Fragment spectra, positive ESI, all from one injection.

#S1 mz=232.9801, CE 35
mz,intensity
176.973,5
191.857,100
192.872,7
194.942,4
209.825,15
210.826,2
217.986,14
Reads as inorganic or metal-containing ion. A better scan would help confirm this. Eluted at 893 s.

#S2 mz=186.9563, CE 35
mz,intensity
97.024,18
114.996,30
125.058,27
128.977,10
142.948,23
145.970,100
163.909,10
Reads as inorganic or metal-containing ion. A better scan would help confirm this. Eluted at 886 s.

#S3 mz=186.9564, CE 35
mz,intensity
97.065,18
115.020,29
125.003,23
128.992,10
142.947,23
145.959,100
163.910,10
Reads as inorganic or metal-containing ion. A better scan would help confirm this. Eluted at 891 s.

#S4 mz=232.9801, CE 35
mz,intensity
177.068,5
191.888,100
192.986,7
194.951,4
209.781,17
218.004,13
Reads as inorganic or metal-containing ion. A better scan would help confirm this. Eluted at 908 s.

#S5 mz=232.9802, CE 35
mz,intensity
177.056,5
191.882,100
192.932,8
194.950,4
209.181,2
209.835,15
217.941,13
Reads as inorganic or metal-containing ion. Eluted at 891 s.

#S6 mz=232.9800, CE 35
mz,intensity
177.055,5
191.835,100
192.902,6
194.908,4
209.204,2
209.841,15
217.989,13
Reads as inorganic or metal-containing ion. Eluted at 900 s.

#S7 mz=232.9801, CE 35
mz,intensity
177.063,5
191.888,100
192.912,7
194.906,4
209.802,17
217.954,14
Reads as inorganic or metal-containing ion. A better scan would help confirm this. Eluted at 917 s.

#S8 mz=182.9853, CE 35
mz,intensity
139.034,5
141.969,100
Reads as inorganic or metal-containing ion. Eluted at 914 s.

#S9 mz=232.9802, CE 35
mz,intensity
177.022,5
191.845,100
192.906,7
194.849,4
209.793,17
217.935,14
Reads as inorganic or metal-containing ion. Eluted at 903 s.

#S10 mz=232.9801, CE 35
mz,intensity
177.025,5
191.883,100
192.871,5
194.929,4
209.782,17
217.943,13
Reads as inorganic or metal-containing ion. A better scan would help confirm this. Eluted at 913 s.

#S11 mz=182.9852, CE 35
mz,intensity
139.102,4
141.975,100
Reads as inorganic or metal-containing ion. Eluted at 896 s.

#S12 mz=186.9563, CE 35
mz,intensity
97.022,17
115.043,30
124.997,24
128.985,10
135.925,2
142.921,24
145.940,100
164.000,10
Reads as inorganic or metal-containing ion. A better scan would help confirm this. Eluted at 894 s.

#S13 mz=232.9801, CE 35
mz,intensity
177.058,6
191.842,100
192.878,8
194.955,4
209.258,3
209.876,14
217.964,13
Reads as inorganic or metal-containing ion. A better scan would help confirm this. Eluted at 910 s.

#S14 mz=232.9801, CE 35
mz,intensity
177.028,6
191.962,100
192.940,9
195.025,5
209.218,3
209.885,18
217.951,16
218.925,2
Reads as inorganic or metal-containing ion. A better scan would help confirm this. Eluted at 886 s.

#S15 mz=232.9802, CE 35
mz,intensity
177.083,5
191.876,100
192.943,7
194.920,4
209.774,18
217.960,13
Reads as inorganic or metal-containing ion. Eluted at 922 s.

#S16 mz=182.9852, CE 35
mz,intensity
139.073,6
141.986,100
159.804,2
Reads as inorganic or metal-containing ion. Eluted at 887 s.

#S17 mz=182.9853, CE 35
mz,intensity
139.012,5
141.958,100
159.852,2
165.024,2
Reads as inorganic or metal-containing ion. Eluted at 916 s.

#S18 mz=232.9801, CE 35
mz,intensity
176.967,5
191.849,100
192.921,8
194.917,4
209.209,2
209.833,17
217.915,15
Reads as inorganic or metal-containing ion. Eluted at 898 s.

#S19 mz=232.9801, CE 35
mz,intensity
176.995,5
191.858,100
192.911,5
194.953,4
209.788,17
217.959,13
Reads as inorganic or metal-containing ion. Eluted at 915 s.

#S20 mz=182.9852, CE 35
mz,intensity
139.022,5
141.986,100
Reads as inorganic or metal-containing ion. Eluted at 918 s.

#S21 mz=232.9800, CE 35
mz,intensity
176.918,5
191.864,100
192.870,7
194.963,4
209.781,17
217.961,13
Reads as inorganic or metal-containing ion. A better scan would help confirm this. Eluted at 905 s.

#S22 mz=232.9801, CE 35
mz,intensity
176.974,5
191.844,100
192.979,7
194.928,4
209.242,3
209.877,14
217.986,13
Reads as inorganic or metal-containing ion. A better scan would help confirm this. Eluted at 896 s.

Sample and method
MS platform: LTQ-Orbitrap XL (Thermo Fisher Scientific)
Sample metadata: blank injection
Dataset: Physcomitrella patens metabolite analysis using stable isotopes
